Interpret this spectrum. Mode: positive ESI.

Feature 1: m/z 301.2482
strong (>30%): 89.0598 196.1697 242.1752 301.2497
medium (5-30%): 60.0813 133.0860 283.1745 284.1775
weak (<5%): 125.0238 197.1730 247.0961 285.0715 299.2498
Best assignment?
Tentative composition C16H33N2O3+. Retention time: 1.1 min.
Peak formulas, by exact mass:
- 301.2497: precursor
- 242.1752: C13H24NO3+ loss of C3H9N
- 196.1697: C12H22NO+ loss of C4H11NO2
- 60.0813: C3H10N+

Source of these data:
Source given for the study: environmental samples
Acquired on: Q Exactive
Preparation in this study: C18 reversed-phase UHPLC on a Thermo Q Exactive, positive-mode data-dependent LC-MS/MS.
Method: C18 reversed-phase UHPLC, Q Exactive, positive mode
Dataset: EMP 500 Metabolomics
MassIVE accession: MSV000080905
